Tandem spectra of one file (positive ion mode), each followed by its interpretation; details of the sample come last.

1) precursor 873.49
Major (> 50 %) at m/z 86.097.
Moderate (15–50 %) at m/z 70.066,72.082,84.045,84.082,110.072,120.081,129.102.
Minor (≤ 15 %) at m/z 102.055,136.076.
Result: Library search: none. No formula scored well. Low-mass fragments fit 110.072 C5H8N3+, 102.055 C4H8NO2+, 86.097 C5H12N+, 84.082 C5H10N+, 84.045 C4H6NO+, 72.082 C4H10N+, 70.066 C4H8N+. Commonly read as 110.072 (histidine immonium), 84.082 (lysine or pipecolate immonium), 84.045 (glutamate or glutamine fragment), though other structures fit. It comes off at 10.2 min.

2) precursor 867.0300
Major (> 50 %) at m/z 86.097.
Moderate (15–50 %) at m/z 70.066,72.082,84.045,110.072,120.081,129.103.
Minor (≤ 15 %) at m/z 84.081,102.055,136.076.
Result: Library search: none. No formula scored well. Low-mass fragments fit 136.076 C8H10NO+, 102.055 C4H8NO2+, 86.097 C5H12N+, 84.081 C5H10N+, 84.045 C4H6NO+, 72.082 C4H10N+, 70.066 C4H8N+. Commonly read as 84.045 (glutamate or glutamine fragment), 70.066 (proline immonium), though other structures fit. It comes off at 10.3 min.

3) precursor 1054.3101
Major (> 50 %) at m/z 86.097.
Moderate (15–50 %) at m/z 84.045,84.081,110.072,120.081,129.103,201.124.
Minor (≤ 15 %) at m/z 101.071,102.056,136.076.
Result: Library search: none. No formula scored well. Low-mass fragments fit 110.072 C5H8N3+, 102.056 C4H8NO2+, 101.071 C4H9N2O+, 86.097 C5H12N+, 84.081 C5H10N+, 84.045 C4H6NO+. Commonly read as 110.072 (histidine immonium), 86.097 (leucine or isoleucine immonium), 84.081 (lysine or pipecolate immonium), though other structures fit. It comes off at 10.3 min.

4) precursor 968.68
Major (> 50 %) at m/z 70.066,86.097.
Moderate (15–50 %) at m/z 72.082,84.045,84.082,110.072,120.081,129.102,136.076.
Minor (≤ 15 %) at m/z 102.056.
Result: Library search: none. No formula scored well. Low-mass fragments fit 110.072 C5H8N3+, 102.056 C4H8NO2+, 86.097 C5H12N+, 84.082 C5H10N+, 84.045 C4H6NO+, 72.082 C4H10N+, 70.066 C4H8N+. Commonly read as 110.072 (histidine immonium), 86.097 (leucine or isoleucine immonium), 84.082 (lysine or pipecolate immonium), though other structures fit. It comes off at 10.2 min.

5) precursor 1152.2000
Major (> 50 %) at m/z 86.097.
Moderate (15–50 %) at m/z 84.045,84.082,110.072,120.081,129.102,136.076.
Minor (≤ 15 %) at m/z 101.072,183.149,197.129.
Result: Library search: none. No formula scored well. Low-mass fragments fit 136.076 C8H10NO+, 110.072 C5H8N3+, 101.072 C4H9N2O+, 86.097 C5H12N+, 84.082 C5H10N+, 84.045 C4H6NO+. Commonly read as 136.076 (tyrosine immonium), 110.072 (histidine immonium), 86.097 (leucine or isoleucine immonium), though other structures fit. It comes off at 10.2 min.

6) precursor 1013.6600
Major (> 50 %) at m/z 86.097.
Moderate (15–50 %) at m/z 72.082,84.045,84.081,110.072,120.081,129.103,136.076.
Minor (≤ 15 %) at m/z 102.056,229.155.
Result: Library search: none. No formula scored well. Low-mass fragments fit 136.076 C8H10NO+, 110.072 C5H8N3+, 102.056 C4H8NO2+, 86.097 C5H12N+, 84.081 C5H10N+, 84.045 C4H6NO+, 72.082 C4H10N+. Commonly read as 136.076 (tyrosine immonium), 110.072 (histidine immonium), 86.097 (leucine or isoleucine immonium), though other structures fit. It comes off at 10.2 min.

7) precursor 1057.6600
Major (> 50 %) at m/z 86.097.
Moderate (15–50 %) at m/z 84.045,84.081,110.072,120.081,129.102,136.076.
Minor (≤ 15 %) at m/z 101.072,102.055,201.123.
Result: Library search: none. No formula scored well. Low-mass fragments fit 136.076 C8H10NO+, 110.072 C5H8N3+, 102.055 C4H8NO2+, 101.072 C4H9N2O+, 86.097 C5H12N+, 84.081 C5H10N+, 84.045 C4H6NO+. Commonly read as 136.076 (tyrosine immonium), 110.072 (histidine immonium), 86.097 (leucine or isoleucine immonium), though other structures fit. It comes off at 10.2 min.

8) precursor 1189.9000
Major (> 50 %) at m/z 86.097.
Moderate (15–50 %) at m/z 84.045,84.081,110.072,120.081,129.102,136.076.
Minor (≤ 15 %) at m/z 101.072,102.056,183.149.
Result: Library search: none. No formula scored well. Low-mass fragments fit 136.076 C8H10NO+, 110.072 C5H8N3+, 102.056 C4H8NO2+, 101.072 C4H9N2O+, 86.097 C5H12N+, 84.081 C5H10N+, 84.045 C4H6NO+. Commonly read as 136.076 (tyrosine immonium), 110.072 (histidine immonium), 86.097 (leucine or isoleucine immonium), though other structures fit. It comes off at 10.3 min.

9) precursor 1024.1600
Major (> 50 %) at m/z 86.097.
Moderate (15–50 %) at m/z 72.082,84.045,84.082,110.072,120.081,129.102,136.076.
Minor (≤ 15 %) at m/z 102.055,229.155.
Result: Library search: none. No formula scored well. Low-mass fragments fit 110.072 C5H8N3+, 102.055 C4H8NO2+, 86.097 C5H12N+, 84.082 C5H10N+, 84.045 C4H6NO+, 72.082 C4H10N+. Commonly read as 110.072 (histidine immonium), 86.097 (leucine or isoleucine immonium), 84.082 (lysine or pipecolate immonium), though other structures fit. It comes off at 10.2 min.

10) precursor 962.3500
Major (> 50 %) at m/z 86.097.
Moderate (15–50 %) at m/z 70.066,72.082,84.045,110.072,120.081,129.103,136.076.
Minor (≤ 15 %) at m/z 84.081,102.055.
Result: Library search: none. No formula scored well. Low-mass fragments fit 136.076 C8H10NO+, 102.055 C4H8NO2+, 86.097 C5H12N+, 84.081 C5H10N+, 84.045 C4H6NO+, 72.082 C4H10N+, 70.066 C4H8N+. Commonly read as 136.076 (tyrosine immonium), 84.045 (glutamate or glutamine fragment), 70.066 (proline immonium), though other structures fit. It comes off at 10.1 min.

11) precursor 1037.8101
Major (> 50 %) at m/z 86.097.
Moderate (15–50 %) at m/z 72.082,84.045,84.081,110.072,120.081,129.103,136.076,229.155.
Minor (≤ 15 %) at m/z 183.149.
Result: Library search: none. No formula scored well. Low-mass fragments fit 136.076 C8H10NO+, 110.072 C5H8N3+, 86.097 C5H12N+, 84.081 C5H10N+, 84.045 C4H6NO+, 72.082 C4H10N+. Commonly read as 136.076 (tyrosine immonium), 110.072 (histidine immonium), 86.097 (leucine or isoleucine immonium), though other structures fit. It comes off at 10.2 min.

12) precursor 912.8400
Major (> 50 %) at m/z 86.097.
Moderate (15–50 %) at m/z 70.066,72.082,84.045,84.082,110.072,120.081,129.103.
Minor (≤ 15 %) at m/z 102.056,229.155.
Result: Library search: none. No formula scored well. Low-mass fragments fit 102.056 C4H8NO2+, 86.097 C5H12N+, 84.082 C5H10N+, 84.045 C4H6NO+, 72.082 C4H10N+, 70.066 C4H8N+. Commonly read as 86.097 (leucine or isoleucine immonium), 84.082 (lysine or pipecolate immonium), 84.045 (glutamate or glutamine fragment), though other structures fit. It comes off at 10.2 min.

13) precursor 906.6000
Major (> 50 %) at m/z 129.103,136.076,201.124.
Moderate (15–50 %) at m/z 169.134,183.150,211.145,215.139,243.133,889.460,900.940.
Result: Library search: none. No formula scored well. It comes off at 10.2 min.

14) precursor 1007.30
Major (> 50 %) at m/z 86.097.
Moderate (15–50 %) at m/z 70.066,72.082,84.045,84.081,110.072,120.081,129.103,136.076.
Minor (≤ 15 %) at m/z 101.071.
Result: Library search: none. No formula scored well. Low-mass fragments fit 101.071 C4H9N2O+, 86.097 C5H12N+, 84.081 C5H10N+, 84.045 C4H6NO+, 72.082 C4H10N+, 70.066 C4H8N+. Commonly read as 86.097 (leucine or isoleucine immonium), 84.081 (lysine or pipecolate immonium), 84.045 (glutamate or glutamine fragment), though other structures fit. It comes off at 10.2 min.

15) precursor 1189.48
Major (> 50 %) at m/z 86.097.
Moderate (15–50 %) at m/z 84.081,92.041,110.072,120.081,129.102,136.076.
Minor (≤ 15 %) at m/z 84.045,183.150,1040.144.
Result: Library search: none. No formula scored well. Low-mass fragments fit 86.097 C5H12N+, 84.081 C5H10N+, 84.045 C4H6NO+. Commonly read as 84.081 (lysine or pipecolate immonium), though other structures fit. It comes off at 10.2 min.

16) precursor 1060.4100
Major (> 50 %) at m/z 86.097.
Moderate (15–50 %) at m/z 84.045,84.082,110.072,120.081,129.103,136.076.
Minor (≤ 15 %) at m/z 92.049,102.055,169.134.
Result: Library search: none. No formula scored well. Low-mass fragments fit 169.134 C9H17N2O+, 102.055 C4H8NO2+, 92.049 C6H6N+, 86.097 C5H12N+, 84.082 C5H10N+, 84.045 C4H6NO+. Commonly read as 86.097 (leucine or isoleucine immonium), 84.082 (lysine or pipecolate immonium), 84.045 (glutamate or glutamine fragment), though other structures fit. It comes off at 10.3 min.

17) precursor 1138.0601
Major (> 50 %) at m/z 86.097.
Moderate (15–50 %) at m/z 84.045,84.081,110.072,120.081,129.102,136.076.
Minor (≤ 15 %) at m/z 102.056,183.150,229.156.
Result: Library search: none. No formula scored well. Low-mass fragments fit 110.072 C5H8N3+, 102.056 C4H8NO2+, 86.097 C5H12N+, 84.081 C5H10N+, 84.045 C4H6NO+. Commonly read as 110.072 (histidine immonium), 86.097 (leucine or isoleucine immonium), 84.081 (lysine or pipecolate immonium), though other structures fit. It comes off at 10.1 min.

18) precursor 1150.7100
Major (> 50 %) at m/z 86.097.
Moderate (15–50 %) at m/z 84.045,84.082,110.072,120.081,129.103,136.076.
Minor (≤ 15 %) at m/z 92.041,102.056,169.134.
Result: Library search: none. No formula scored well. Low-mass fragments fit 169.134 C9H17N2O+, 102.056 C4H8NO2+, 86.097 C5H12N+, 84.082 C5H10N+, 84.045 C4H6NO+. Commonly read as 86.097 (leucine or isoleucine immonium), 84.082 (lysine or pipecolate immonium), 84.045 (glutamate or glutamine fragment), though other structures fit. It comes off at 10.2 min.

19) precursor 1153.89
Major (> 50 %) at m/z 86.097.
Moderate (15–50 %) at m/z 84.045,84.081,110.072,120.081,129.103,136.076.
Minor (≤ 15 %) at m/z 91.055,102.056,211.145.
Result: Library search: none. No formula scored well. Low-mass fragments fit 110.072 C5H8N3+, 102.056 C4H8NO2+, 86.097 C5H12N+, 84.081 C5H10N+, 84.045 C4H6NO+. Commonly read as 110.072 (histidine immonium), 86.097 (leucine or isoleucine immonium), 84.081 (lysine or pipecolate immonium), though other structures fit. It comes off at 10.2 min.

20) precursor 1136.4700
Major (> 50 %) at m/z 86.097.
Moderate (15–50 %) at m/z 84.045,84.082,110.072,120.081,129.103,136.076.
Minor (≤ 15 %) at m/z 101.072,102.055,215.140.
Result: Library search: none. No formula scored well. Low-mass fragments fit 136.076 C8H10NO+, 102.055 C4H8NO2+, 101.072 C4H9N2O+, 86.097 C5H12N+, 84.082 C5H10N+, 84.045 C4H6NO+. Commonly read as 136.076 (tyrosine immonium), 86.097 (leucine or isoleucine immonium), 84.082 (lysine or pipecolate immonium), though other structures fit. It comes off at 10.2 min.

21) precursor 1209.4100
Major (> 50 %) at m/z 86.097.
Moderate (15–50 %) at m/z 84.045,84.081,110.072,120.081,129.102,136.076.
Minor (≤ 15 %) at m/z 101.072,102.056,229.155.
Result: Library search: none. No formula scored well. Low-mass fragments fit 136.076 C8H10NO+, 102.056 C4H8NO2+, 101.072 C4H9N2O+, 86.097 C5H12N+, 84.081 C5H10N+, 84.045 C4H6NO+. Commonly read as 136.076 (tyrosine immonium), 86.097 (leucine or isoleucine immonium), 84.081 (lysine or pipecolate immonium), though other structures fit. It comes off at 10.2 min.

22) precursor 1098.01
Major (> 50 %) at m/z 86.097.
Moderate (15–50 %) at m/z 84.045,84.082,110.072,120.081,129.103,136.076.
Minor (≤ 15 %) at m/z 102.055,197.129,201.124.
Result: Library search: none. No formula scored well. Low-mass fragments fit 102.055 C4H8NO2+, 86.097 C5H12N+, 84.082 C5H10N+, 84.045 C4H6NO+. Commonly read as 86.097 (leucine or isoleucine immonium), 84.082 (lysine or pipecolate immonium), 84.045 (glutamate or glutamine fragment), though other structures fit. It comes off at 10.2 min.

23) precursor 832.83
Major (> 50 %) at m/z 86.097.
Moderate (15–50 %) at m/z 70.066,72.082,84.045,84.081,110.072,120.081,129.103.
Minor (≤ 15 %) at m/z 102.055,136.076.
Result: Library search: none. No formula scored well. Low-mass fragments fit 110.072 C5H8N3+, 102.055 C4H8NO2+, 86.097 C5H12N+, 84.081 C5H10N+, 84.045 C4H6NO+, 72.082 C4H10N+, 70.066 C4H8N+. Commonly read as 110.072 (histidine immonium), 86.097 (leucine or isoleucine immonium), 84.081 (lysine or pipecolate immonium), though other structures fit. It comes off at 10.1 min.

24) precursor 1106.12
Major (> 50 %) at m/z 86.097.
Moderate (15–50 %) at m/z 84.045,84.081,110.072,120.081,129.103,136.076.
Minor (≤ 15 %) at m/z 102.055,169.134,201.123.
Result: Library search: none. No formula scored well. Low-mass fragments fit 102.055 C4H8NO2+, 86.097 C5H12N+, 84.081 C5H10N+, 84.045 C4H6NO+. Commonly read as 86.097 (leucine or isoleucine immonium), 84.081 (lysine or pipecolate immonium), 84.045 (glutamate or glutamine fragment), though other structures fit. It comes off at 10.2 min.

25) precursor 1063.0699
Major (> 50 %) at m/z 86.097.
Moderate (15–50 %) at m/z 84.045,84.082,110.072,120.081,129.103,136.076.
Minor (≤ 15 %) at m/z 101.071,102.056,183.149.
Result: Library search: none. No formula scored well. Low-mass fragments fit 136.076 C8H10NO+, 110.072 C5H8N3+, 102.056 C4H8NO2+, 101.071 C4H9N2O+, 86.097 C5H12N+, 84.082 C5H10N+, 84.045 C4H6NO+. Commonly read as 136.076 (tyrosine immonium), 110.072 (histidine immonium), 86.097 (leucine or isoleucine immonium), though other structures fit. It comes off at 10.2 min.

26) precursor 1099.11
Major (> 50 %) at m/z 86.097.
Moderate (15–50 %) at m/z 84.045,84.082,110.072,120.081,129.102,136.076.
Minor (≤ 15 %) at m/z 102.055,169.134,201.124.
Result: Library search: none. No formula scored well. Low-mass fragments fit 136.076 C8H10NO+, 102.055 C4H8NO2+, 86.097 C5H12N+, 84.082 C5H10N+, 84.045 C4H6NO+. Commonly read as 136.076 (tyrosine immonium), 86.097 (leucine or isoleucine immonium), 84.082 (lysine or pipecolate immonium), though other structures fit. It comes off at 10.2 min.

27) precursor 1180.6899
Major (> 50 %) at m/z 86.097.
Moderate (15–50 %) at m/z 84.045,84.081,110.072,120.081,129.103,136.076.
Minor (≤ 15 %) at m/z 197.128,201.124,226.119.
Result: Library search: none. No formula scored well. Low-mass fragments fit 136.076 C8H10NO+, 86.097 C5H12N+, 84.081 C5H10N+, 84.045 C4H6NO+. Commonly read as 136.076 (tyrosine immonium), 86.097 (leucine or isoleucine immonium), 84.081 (lysine or pipecolate immonium), though other structures fit. It comes off at 10.2 min.

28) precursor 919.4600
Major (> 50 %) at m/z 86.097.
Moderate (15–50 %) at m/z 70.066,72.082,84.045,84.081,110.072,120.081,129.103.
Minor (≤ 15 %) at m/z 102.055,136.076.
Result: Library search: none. No formula scored well. Low-mass fragments fit 102.055 C4H8NO2+, 86.097 C5H12N+, 84.081 C5H10N+, 84.045 C4H6NO+, 72.082 C4H10N+, 70.066 C4H8N+. Commonly read as 84.081 (lysine or pipecolate immonium), 84.045 (glutamate or glutamine fragment), 70.066 (proline immonium), though other structures fit. It comes off at 10.1 min.

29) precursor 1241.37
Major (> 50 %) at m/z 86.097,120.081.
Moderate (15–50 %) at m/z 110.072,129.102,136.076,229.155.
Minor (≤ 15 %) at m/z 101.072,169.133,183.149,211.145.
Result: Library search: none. No formula scored well. Low-mass fragments fit 136.076 C8H10NO+, 101.072 C4H9N2O+, 86.097 C5H12N+. Commonly read as 136.076 (tyrosine immonium), 86.097 (leucine or isoleucine immonium), though other structures fit. It comes off at 10.2 min.

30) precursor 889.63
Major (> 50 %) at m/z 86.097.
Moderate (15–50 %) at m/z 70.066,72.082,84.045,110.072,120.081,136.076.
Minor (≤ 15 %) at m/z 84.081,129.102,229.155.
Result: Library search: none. No formula scored well. Low-mass fragments fit 136.076 C8H10NO+, 110.072 C5H8N3+, 86.097 C5H12N+, 84.081 C5H10N+, 84.045 C4H6NO+, 72.082 C4H10N+, 70.066 C4H8N+. Commonly read as 136.076 (tyrosine immonium), 110.072 (histidine immonium), 86.097 (leucine or isoleucine immonium), though other structures fit. It comes off at 10.2 min.

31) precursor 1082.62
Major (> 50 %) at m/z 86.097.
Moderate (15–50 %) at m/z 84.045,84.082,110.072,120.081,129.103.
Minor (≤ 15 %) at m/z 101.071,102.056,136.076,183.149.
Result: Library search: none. No formula scored well. Low-mass fragments fit 136.076 C8H10NO+, 110.072 C5H8N3+, 101.071 C4H9N2O+, 86.097 C5H12N+, 84.082 C5H10N+, 84.045 C4H6NO+. Commonly read as 110.072 (histidine immonium), 86.097 (leucine or isoleucine immonium), 84.082 (lysine or pipecolate immonium), though other structures fit. It comes off at 10.1 min.

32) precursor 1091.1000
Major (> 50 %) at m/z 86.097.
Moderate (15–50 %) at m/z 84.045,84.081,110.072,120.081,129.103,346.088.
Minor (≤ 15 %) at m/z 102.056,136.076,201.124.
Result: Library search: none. No formula scored well. Low-mass fragments fit 102.056 C4H8NO2+, 86.097 C5H12N+, 84.081 C5H10N+, 84.045 C4H6NO+. Commonly read as 86.097 (leucine or isoleucine immonium), 84.081 (lysine or pipecolate immonium), 84.045 (glutamate or glutamine fragment), though other structures fit. It comes off at 10.3 min.

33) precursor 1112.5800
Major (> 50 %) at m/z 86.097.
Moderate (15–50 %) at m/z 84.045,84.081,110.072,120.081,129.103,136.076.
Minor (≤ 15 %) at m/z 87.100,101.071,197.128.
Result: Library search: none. No formula scored well. Low-mass fragments fit 136.076 C8H10NO+, 110.072 C5H8N3+, 101.071 C4H9N2O+, 86.097 C5H12N+, 84.081 C5H10N+, 84.045 C4H6NO+. Commonly read as 136.076 (tyrosine immonium), 110.072 (histidine immonium), 86.097 (leucine or isoleucine immonium), though other structures fit. It comes off at 10.2 min.

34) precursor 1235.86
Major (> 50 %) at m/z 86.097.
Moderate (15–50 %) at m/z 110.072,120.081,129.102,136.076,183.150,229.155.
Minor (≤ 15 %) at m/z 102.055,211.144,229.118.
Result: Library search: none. No formula scored well. Low-mass fragments fit 110.072 C5H8N3+, 102.055 C4H8NO2+, 86.097 C5H12N+. Commonly read as 110.072 (histidine immonium), 86.097 (leucine or isoleucine immonium), though other structures fit. It comes off at 10.2 min.

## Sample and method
Organism: Nostoc punctiforme
Mass spectrometer: Q Exactive
Study design: Nostoc punctiforme wild type and a pks2 knockout mutant were grown on nitrogen-replete (BG11) and nitrogen-free (BG110) agar. Colonies and surrounding agar were extracted to compare metabolite profiles between mutant and wild type.
Preparation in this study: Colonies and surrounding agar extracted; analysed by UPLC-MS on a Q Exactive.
Run details: genotype: pks2 knockout; strain: ATCC 29133 (PCC 73102)
Title: Nostoc punctiforme ATCC 29133
MassIVE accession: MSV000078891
